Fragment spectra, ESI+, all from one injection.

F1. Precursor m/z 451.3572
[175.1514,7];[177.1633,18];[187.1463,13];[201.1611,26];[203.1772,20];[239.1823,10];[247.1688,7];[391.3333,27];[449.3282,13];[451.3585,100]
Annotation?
Ion formula C31H47O2+; adduct and structure open. This scan alone may not settle the call. Retention 482 s.

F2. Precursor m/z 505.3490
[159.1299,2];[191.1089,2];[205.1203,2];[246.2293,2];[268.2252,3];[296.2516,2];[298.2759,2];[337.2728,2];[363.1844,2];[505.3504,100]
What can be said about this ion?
Tentative composition C30H49O6+. This scan alone may not settle the call. Retention 488 s.

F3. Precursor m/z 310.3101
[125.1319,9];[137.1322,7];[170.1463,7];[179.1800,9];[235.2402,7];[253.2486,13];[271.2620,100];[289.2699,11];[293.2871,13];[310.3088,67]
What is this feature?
Tentative composition C20H40NO+. This scan alone may not settle the call. Much of the strong signal is not assigned to this ion. Retention 471 s.

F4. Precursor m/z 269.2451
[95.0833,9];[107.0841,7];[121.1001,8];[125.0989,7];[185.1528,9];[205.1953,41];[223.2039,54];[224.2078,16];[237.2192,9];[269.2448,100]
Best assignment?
A weak lead: FA 15:1 ethyl ester, C17H32O2, [M+H]+. (p = 0.53). Retention 483 s.
Peaks: 107.0841 = C8H11+; 121.1001 = C9H13+; 185.1528 = C11H21O2+; 205.1953 = C15H25+; 223.2039 = C15H27O+; 237.2192 = C16H29O+; 269.2448 = precursor

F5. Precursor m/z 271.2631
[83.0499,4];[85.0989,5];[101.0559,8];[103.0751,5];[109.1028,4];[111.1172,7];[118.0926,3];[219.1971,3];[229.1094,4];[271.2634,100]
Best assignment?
Tentative composition C17H35O2+. Retention 473 s.

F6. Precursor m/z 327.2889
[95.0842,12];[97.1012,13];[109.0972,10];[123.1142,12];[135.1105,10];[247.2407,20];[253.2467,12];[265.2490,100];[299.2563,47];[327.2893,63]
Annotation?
C20H39O3+; most likely C20H38O3 as [M+H]+. No structure assigned. Retention 469 s.

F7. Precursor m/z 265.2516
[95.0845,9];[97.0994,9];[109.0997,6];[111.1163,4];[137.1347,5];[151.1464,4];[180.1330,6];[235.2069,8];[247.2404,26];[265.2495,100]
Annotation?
C18H33O+; most likely C18H32O as [M+H]+. No structure assigned. (p = 0.79). Retention 468 s.
Peaks: 95.0845 = C7H11+; 109.0997 = C8H13+; 111.1163 = C8H15+; 151.1464 = C11H19+; 247.2404 = C18H31+; 265.2495 = precursor

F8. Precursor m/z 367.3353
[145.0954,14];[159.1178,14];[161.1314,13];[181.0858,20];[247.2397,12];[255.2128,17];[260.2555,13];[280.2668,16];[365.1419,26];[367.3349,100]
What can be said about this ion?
Ion formula C27H43+; adduct and structure open. This scan alone may not settle the call. Retention 480 s.

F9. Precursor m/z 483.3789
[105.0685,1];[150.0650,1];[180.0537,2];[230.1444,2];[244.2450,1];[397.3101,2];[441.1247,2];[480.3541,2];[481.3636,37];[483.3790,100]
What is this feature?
Tentative composition C30H52NaO3+. This scan alone may not settle the call. Retention 469 s.

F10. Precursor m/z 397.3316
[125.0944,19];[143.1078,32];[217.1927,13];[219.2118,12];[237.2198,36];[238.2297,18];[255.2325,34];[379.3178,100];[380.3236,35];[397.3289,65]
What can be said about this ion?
Tentatively 3-hydroxy octanoic acid-C16:1, CCCCCCC=CCCCCCCCC(=O)OC(CCCCC)CC(=O)O or a related isomer (C24H44O4, [M+H]+). (p = 0.63). Retention 485 s.
Ranked candidates for C24H44O4 [M+H]+: 3-hydroxy octanoic acid-C16:1, CCCCCCC=CCCCCCCCC(=O)OC(CCCCC)CC(=O)O (0.63); other (0.37)
Peaks: 125.0944 = C8H13O+; 217.1927 = C16H25+; 237.2198 = C16H29O+; 255.2325 = C16H31O2+; 379.3178 = C24H43O3+; 397.3289 = precursor

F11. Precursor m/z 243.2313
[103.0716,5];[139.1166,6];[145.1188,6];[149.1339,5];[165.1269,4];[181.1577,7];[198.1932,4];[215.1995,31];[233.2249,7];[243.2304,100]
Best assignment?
Tentative composition C15H31O2+. Retention 476 s.

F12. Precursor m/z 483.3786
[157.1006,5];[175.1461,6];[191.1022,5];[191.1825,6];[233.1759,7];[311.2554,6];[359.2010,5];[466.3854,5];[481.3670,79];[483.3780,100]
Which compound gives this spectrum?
Tentative composition C30H52NaO3+. This scan alone may not settle the call. Retention 473 s.

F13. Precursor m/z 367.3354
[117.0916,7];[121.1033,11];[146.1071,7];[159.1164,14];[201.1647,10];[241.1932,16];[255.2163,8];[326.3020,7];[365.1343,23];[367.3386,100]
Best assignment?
By mass alone: 159.1164 C12H15+, 117.0916 C6H13O2+. Retention 477 s.

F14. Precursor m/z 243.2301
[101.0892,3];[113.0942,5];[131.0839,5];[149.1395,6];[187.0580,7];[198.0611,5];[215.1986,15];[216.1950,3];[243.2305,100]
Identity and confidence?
Tentatively Ethyl tridecanoate, CCCCCCCCCCCCC(=O)OCC or a related isomer (C15H30O2, [M+H]+). Retention 478 s.

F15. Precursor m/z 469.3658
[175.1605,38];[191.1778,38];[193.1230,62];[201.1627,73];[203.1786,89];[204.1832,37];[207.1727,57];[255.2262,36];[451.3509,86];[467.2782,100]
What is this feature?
No confident match or formula. Retention 484 s.

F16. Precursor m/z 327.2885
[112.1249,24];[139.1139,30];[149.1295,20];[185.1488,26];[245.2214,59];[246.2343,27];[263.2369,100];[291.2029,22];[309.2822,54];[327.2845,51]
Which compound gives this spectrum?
No confident match or formula. Retention 478 s.

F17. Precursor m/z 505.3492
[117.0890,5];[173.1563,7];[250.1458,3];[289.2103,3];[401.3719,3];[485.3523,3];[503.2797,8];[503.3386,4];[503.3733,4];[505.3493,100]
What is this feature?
Tentative composition C30H49O6+. This scan alone may not settle the call. Retention 486 s.

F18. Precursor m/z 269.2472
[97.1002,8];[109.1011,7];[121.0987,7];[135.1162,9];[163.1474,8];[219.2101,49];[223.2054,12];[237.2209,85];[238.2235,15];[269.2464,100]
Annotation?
Ion formula C17H33O2+; adduct and structure open. Likely class: Fatty Acyls. (p = 1.00). Retention 488 s.
Peaks: 97.1002 = C7H13+; 109.1011 = C8H13+; 135.1162 = C10H15+; 219.2101 = C16H27+; 223.2054 = C15H27O+; 237.2209 = C16H29O+; 269.2464 = precursor

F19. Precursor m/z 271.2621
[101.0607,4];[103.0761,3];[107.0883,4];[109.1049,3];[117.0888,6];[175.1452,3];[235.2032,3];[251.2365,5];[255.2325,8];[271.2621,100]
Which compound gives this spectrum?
Ion formula C17H35O2+; adduct and structure open. Retention 471 s.

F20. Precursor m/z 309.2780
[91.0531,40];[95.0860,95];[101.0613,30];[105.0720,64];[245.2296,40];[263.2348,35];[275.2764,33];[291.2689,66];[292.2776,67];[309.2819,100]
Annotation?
Losses from the precursor: C2H6O to 263.2348. By mass alone: 95.0860 C7H11+. Retention 477 s.

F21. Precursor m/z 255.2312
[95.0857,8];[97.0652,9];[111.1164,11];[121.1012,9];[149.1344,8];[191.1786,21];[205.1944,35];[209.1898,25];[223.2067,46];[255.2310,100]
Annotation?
Ion formula C16H31O2+; adduct and structure open. Likely class: Fatty Acyls. (p = 1.00). Retention 468 s.
Peaks: 95.0857 = C7H11+; 97.0652 = C6H9O+; 111.1164 = C8H15+; 121.1012 = C9H13+; 191.1786 = C14H23+; 205.1944 = C15H25+; 209.1898 = C14H25O+; 255.2310 = precursor

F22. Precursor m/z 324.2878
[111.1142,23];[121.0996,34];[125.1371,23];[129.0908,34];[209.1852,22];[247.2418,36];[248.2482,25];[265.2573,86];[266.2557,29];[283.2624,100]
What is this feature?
Ion formula C20H38NO2+; adduct and structure open. This scan alone may not settle the call. Retention 469 s.

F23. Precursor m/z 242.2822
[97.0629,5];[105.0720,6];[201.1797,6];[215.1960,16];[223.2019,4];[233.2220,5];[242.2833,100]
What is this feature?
Ion formula C16H36N+; adduct and structure open. This scan alone may not settle the call. Retention 472 s.

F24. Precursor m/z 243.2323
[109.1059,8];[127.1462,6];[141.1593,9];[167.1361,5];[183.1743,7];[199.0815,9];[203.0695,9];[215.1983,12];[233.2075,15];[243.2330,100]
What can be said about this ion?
Ion formula C15H31O2+; adduct and structure open. This scan alone may not settle the call. Retention 477 s.

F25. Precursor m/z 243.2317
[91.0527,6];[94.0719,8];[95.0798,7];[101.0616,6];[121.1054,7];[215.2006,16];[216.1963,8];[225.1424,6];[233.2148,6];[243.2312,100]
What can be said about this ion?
C15H31O2+; most likely C15H30O2 as [M+H]+. No structure assigned. Retention 474 s.

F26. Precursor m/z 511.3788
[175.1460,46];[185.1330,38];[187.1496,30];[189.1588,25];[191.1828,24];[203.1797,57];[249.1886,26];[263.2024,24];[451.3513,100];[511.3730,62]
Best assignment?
Tentative composition C33H51O4+. Much of the strong signal is not assigned to this ion. Retention 482 s.

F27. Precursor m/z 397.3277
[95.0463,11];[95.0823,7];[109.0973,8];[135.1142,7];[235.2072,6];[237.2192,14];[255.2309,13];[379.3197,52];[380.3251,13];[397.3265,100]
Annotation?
Ion formula C24H45O4+; adduct and structure open. This scan alone may not settle the call. (p = 0.94). Retention 484 s.
Ranked candidates for C24H44O4 [M+H]+: Rickiol E3, CC1CC(O)CC(O)CCCCCCCCCCCCCCCC=CC(=O)O1 (0.07); Rickiol E2, CC(O)CC1CC(O)CCCCCCCCCCCCCCCC=CC(=O)O1 (0.04); Rickiol E, CC(O)CC(O)CC1CCCCCCCCCCCCCCCC=CC(=O)O1 (0.03); other (0.86)
Peaks: 237.2192 = C16H29O+; 255.2309 = C16H31O2+; 379.3197 = C24H43O3+; 397.3265 = precursor

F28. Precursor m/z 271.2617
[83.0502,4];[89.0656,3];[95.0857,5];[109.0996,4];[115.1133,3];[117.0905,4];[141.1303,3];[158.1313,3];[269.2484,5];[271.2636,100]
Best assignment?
Tentative composition C17H35O2+. Retention 469 s.

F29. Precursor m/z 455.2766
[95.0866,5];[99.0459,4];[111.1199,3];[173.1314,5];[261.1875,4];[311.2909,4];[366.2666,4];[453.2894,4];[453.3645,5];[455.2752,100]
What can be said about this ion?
Tentative composition C26H40NaO5+. This ion alone may not settle the call. Retention 487 s.

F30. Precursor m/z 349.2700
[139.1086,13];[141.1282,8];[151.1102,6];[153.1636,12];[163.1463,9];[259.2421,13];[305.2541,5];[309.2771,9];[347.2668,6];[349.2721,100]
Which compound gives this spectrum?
C20H38NaO3+; most likely C20H38O3 as [M+Na]+. No structure assigned. This ion alone may not settle the call. (p = 0.78). Retention 473 s.
Peaks: 139.1086 = C7H16NaO+; 151.1102 = C10H15O+; 153.1636 = C11H21+; 259.2421 = C19H31+; 349.2721 = precursor

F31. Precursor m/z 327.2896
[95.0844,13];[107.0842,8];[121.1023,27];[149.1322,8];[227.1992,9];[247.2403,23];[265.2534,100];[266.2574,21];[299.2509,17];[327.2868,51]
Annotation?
C20H39O3+; most likely C20H38O3 as [M+H]+. No structure assigned. (p = 0.82). Retention 470 s.
Peaks: 95.0844 = C7H11+; 107.0842 = C8H11+; 149.1322 = C11H17+; 227.1992 = C14H27O2+; 247.2403 = C18H31+; 265.2534 = C18H33O+; 327.2868 = precursor

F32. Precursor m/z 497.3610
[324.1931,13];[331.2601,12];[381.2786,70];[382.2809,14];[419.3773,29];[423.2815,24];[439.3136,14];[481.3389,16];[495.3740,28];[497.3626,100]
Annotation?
Ion formula C30H50NaO4+; adduct and structure open. This scan alone may not settle the call. Retention 475 s.

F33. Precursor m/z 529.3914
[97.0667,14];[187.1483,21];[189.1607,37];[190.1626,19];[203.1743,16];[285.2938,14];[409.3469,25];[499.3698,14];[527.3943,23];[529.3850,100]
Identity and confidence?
Tentative composition C33H53O5+. This scan alone may not settle the call. Much of the strong signal is not assigned to this ion. Retention 483 s.

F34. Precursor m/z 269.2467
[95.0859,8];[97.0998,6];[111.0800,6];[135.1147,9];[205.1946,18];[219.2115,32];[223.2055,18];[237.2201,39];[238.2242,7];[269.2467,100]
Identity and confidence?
A weak lead: FA 16:1 methyl ester, C17H32O2, [M+H]+. (p = 0.59). Retention 487 s.
Peaks: 95.0859 = C7H11+; 97.0998 = C7H13+; 111.0800 = C7H11O+; 205.1946 = C15H25+; 219.2115 = C16H27+; 223.2055 = C15H27O+; 237.2201 = C16H29O+; 269.2467 = precursor

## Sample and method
Species: Homo sapiens
Instrument: maXis
Preparation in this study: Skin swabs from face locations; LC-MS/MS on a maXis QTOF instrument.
Material: facial skin swab
Time: day 1, 4 hours after first use
Treatment: Colgate facial cleanser
Project: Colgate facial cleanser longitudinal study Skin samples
